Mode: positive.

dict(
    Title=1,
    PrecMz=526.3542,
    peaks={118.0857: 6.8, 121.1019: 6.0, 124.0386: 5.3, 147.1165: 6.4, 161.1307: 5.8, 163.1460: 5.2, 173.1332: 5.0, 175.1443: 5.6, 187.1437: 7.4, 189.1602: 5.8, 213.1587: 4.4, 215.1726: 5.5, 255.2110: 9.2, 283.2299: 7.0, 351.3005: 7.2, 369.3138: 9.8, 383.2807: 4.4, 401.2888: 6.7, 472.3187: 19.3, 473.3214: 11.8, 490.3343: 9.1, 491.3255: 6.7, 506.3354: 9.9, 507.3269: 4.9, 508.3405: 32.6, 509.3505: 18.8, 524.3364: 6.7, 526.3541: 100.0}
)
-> Tentative composition C32H48NO5+. Another ion of the same compound would help confirm this. RT 5.4 min.
Annotated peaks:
- 118.0857 = C5H12NO2+
- 121.1019 = C9H13+
- 124.0386 = C6H6NO2+
- 147.1165 = C11H15+
- 161.1307 = C12H17+
- 163.1460 = C12H19+
- 173.1332 = C13H17+
- 255.2110 = C19H27+
- 351.3005 = C26H39+
- 369.3138 = C26H41O+
- 472.3187 = C32H42NO2+ loss of 3 H2O
- 473.3214 = C29H45O5+ loss of C3H3N
- 508.3405 = C32H46NO4+ loss of H2O
- 526.3541 = C32H48NO5+ precursor

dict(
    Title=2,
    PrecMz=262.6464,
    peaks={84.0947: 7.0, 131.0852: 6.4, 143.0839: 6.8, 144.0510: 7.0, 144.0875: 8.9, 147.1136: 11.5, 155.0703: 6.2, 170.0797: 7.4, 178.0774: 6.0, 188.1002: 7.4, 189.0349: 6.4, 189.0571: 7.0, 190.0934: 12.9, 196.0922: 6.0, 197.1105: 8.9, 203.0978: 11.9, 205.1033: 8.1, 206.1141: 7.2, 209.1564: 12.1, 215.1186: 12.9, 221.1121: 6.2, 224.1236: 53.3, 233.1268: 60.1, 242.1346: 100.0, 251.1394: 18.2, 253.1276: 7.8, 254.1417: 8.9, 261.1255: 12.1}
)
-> No confident formula. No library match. RT 5.7 min.

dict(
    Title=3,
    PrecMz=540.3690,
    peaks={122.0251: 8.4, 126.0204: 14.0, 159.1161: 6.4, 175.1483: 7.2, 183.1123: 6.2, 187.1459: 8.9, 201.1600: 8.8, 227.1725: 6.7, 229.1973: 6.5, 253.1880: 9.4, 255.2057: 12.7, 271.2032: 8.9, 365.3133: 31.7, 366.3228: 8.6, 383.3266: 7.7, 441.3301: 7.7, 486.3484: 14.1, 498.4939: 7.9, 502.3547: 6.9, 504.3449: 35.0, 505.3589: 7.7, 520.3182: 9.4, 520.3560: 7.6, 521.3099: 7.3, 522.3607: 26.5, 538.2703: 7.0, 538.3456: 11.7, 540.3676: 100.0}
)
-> Mass differences fit HF to 520.3560, 2 H2O to 504.3449. Low-mass fragments fit 159.1161 C12H15+. No confident formula. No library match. RT 5.9 min.

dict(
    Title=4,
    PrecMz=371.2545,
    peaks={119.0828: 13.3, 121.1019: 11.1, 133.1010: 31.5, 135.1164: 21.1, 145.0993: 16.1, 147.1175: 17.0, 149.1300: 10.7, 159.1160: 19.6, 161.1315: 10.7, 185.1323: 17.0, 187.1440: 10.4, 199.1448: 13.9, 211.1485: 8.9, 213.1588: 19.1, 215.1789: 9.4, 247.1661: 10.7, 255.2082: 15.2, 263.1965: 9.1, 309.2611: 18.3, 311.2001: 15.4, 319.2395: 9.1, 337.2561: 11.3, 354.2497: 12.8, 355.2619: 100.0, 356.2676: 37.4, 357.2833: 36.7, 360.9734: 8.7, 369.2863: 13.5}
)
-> Low-mass fragments fit 135.1164 C10H15+, 133.1010 C10H13+, 121.1019 C9H13+. No confident formula. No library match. RT 6.1 min.

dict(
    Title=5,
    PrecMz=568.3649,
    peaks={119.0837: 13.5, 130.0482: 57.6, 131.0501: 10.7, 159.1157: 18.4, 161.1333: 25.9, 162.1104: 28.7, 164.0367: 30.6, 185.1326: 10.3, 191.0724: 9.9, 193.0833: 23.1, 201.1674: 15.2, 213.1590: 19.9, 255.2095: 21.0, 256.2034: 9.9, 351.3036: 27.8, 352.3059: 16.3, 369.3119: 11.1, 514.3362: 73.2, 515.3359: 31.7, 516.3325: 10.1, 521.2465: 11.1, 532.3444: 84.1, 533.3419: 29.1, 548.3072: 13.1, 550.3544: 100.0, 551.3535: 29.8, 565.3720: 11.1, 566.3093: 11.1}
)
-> Mass differences fit H2O to 550.3544, 2 H2O to 532.3444. No confident formula. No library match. RT 6.4 min.

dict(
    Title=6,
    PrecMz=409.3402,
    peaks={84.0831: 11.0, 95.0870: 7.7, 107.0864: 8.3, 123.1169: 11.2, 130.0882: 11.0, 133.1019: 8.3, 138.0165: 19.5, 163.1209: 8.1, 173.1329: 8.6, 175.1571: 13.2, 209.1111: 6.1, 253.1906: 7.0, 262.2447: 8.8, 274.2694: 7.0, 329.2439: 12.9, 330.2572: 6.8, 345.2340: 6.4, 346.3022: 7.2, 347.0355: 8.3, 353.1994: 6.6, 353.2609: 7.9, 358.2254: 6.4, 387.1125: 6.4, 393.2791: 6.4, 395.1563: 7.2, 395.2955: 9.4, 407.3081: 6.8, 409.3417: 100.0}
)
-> Composition C24H45N2O3+; not identified further. A better scan would help confirm this. RT 7.0 min.

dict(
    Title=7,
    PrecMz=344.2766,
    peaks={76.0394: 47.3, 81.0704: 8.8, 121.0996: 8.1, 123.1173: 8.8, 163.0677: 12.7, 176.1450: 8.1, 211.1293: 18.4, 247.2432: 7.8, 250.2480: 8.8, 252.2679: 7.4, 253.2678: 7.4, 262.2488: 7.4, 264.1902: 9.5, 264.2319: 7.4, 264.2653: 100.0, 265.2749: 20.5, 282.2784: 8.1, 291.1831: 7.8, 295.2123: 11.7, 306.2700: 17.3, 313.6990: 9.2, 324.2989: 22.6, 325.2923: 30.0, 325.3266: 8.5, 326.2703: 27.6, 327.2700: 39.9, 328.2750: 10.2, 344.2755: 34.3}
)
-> Composition C19H38NO4+; not identified further. A better scan would help confirm this. RT 8.2 min.
Annotated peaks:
- 76.0394 = C2H6NO2+
- 81.0704 = C6H9+
- 121.0996 = C9H13+
- 123.1173 = C9H15+
- 247.2432 = C18H31+ loss of CH7NO4
- 252.2679 = C17H34N+ loss of C2H4O4
- 262.2488 = C18H32N+ loss of CH6O4
- 264.2319 = C17H30NO+ loss of C2H8O3
- 264.2653 = C18H34N+ loss of CH4O4
- 282.2784 = C18H36NO+ loss of CH2O3
- 326.2703 = C19H36NO3+ loss of H2O
- 344.2755 = C19H38NO4+ precursor

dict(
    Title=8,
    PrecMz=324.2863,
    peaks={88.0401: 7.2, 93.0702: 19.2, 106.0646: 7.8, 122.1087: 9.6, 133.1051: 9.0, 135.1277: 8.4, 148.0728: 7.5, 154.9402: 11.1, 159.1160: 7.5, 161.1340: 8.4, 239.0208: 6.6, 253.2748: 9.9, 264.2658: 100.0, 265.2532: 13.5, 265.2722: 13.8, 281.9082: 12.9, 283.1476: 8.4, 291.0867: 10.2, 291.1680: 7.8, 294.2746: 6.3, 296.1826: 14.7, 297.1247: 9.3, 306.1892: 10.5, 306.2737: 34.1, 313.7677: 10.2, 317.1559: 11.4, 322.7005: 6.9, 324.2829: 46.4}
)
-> Composition C20H38NO2+; not identified further. A better scan would help confirm this. RT 8.2 min.
Annotated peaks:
- 88.0401 = C3H6NO2+
- 93.0702 = C7H9+
- 106.0646 = C7H8N+
- 159.1160 = C12H15+
- 264.2658 = C18H34N+ loss of C2H4O2
- 265.2532 = C18H33O+ loss of C2H5NO
- 294.2746 = C19H36NO+ loss of CH2O

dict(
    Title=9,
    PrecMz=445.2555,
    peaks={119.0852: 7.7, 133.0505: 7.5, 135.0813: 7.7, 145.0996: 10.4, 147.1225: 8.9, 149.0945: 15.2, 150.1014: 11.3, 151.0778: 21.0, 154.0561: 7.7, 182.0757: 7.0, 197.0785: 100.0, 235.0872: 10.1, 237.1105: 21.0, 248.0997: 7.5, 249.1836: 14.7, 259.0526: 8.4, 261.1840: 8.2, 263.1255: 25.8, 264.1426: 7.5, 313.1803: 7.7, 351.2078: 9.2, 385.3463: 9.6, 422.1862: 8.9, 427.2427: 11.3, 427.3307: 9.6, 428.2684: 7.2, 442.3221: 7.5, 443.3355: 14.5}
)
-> Mass differences fit H2O to 427.2427. Low-mass fragments fit 147.1225 C5H15N4O+, 119.0852 C9H11+. No confident formula. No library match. RT 8.4 min.

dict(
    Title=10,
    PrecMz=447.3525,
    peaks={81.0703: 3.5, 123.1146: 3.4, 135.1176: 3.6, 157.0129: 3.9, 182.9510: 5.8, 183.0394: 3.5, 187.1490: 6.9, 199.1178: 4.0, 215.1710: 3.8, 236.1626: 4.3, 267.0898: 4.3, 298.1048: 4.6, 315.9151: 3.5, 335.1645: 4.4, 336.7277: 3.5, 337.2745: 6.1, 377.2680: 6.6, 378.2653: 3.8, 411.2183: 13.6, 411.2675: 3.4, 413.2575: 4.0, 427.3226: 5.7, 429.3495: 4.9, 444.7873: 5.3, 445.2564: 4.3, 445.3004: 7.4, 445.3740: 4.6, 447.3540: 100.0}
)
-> Low-mass fragments fit 135.1176 C10H15+, 81.0703 C6H9+. No confident formula. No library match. RT 9.2 min.

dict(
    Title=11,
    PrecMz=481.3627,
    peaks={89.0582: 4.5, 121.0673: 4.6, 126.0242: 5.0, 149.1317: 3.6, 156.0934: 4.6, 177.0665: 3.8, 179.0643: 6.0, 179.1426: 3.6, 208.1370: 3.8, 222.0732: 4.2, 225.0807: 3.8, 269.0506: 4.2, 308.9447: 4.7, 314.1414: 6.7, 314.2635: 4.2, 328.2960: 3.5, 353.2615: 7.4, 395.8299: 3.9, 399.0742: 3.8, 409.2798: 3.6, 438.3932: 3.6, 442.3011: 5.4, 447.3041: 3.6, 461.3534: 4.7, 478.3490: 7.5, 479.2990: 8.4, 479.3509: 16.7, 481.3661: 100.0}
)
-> Mass differences fit HF to 461.3534. Low-mass fragments fit 89.0582 C4H9O2+. Possible markers: 89.0582 (polyethylene glycol unit). No confident formula. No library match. RT 9.6 min.

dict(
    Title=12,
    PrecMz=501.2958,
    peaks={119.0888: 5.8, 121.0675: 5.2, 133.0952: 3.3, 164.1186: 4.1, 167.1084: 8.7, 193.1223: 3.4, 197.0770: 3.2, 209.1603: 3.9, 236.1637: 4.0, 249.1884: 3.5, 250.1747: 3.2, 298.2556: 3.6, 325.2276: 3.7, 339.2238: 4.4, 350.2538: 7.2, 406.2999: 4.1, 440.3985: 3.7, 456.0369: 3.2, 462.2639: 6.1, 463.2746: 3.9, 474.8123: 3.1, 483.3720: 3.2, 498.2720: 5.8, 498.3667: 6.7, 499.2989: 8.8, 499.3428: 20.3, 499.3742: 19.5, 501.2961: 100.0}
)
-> Low-mass fragments fit 133.0952 C5H13N2O2+. No confident formula. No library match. RT 9.7 min.

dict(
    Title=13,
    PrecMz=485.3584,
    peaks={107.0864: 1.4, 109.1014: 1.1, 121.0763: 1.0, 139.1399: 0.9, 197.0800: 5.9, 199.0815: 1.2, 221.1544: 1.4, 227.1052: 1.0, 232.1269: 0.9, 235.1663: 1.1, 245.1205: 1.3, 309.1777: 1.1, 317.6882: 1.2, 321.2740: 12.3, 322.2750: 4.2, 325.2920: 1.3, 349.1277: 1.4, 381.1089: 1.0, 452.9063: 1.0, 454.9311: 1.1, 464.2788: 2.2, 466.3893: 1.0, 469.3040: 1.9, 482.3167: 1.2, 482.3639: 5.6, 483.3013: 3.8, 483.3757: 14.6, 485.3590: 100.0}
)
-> Low-mass fragments fit 109.1014 C8H13+, 107.0864 C8H11+. No confident formula. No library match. RT 9.7 min.

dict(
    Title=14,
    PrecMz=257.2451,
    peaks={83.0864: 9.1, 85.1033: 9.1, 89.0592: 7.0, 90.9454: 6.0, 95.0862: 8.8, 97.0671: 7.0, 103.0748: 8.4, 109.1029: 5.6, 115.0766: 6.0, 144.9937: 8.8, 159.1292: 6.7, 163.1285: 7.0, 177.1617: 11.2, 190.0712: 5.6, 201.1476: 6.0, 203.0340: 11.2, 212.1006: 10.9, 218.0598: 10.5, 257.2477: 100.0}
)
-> Composition C16H33O2+; not identified further. A better scan would help confirm this. RT 10.2 min.

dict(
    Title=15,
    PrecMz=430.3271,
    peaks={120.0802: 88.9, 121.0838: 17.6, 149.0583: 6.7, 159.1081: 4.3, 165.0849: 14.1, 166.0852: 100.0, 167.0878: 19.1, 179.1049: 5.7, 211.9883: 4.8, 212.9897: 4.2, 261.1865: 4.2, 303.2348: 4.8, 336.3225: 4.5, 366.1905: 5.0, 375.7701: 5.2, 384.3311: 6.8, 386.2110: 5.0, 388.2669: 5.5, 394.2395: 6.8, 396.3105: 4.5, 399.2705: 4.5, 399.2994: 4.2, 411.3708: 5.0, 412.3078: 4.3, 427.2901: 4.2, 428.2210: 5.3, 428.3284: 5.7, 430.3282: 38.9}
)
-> Tentative composition C27H44NO3+. A better scan would help confirm this. RT 10.4 min.
Annotated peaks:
- 120.0802 = C8H10N+
- 149.0583 = C9H9O2+
- 166.0852 = C9H12NO2+
- 179.1049 = C11H15O2+
- 430.3282 = C27H44NO3+ precursor

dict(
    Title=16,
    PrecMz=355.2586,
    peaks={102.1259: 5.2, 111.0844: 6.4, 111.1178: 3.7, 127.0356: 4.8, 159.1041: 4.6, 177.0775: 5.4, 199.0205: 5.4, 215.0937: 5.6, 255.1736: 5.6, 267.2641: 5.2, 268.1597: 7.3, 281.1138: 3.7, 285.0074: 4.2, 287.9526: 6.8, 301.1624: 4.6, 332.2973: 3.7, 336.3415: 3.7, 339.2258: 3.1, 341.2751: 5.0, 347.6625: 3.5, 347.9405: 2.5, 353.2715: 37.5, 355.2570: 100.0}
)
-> Tentative composition C22H36NaO2+. Another ion of the same compound would help confirm this. RT 10.4 min.

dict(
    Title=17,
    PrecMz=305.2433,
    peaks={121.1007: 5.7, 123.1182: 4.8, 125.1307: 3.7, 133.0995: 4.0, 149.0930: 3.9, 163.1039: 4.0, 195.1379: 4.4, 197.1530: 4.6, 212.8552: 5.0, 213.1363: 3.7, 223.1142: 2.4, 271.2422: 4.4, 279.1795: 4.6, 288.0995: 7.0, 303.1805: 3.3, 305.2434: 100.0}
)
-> Composition C18H34NaO2+; not identified further. Another ion of the same compound would help confirm this. RT 10.5 min.

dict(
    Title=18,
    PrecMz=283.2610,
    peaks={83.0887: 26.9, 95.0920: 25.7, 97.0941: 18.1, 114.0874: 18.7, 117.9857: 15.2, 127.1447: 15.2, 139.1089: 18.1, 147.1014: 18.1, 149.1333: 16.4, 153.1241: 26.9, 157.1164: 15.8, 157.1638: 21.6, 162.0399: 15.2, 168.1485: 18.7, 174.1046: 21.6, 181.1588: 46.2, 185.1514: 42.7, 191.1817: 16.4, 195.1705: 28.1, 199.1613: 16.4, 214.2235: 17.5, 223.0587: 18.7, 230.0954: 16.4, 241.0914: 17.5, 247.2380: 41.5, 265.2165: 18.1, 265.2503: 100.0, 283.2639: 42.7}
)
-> Tentative composition C18H35O2+. Some main peaks are unassigned, so the spectrum may be mixed. RT 10.5 min.

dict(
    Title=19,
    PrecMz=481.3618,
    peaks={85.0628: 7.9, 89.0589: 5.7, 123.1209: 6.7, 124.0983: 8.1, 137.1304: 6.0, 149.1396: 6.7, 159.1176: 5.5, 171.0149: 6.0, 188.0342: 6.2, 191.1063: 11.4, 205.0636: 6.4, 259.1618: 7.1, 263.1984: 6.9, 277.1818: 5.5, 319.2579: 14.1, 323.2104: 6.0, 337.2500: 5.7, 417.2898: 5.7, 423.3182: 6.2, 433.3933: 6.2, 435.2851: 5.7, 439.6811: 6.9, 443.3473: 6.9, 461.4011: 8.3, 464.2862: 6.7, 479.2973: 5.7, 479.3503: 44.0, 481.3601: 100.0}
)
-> Low-mass fragments fit 149.1396 C5H17N4O+, 89.0589 C4H9O2+. No confident formula. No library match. RT 10.7 min.

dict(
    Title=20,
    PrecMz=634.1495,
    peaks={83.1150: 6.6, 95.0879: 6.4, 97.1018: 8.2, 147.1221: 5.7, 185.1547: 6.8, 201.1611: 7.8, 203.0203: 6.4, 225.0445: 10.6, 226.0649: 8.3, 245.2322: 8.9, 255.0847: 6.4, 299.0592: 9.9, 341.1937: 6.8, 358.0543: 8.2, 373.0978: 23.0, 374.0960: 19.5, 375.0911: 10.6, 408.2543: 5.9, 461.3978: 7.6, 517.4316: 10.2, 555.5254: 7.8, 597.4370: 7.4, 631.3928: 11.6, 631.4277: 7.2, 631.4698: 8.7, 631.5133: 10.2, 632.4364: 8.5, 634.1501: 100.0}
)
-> Low-mass fragments fit 147.1221 C5H15N4O+, 97.1018 C7H13+. No confident formula. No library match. RT 11.3 min.

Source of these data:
Source: Mus musculus
Instrument: maXis
Study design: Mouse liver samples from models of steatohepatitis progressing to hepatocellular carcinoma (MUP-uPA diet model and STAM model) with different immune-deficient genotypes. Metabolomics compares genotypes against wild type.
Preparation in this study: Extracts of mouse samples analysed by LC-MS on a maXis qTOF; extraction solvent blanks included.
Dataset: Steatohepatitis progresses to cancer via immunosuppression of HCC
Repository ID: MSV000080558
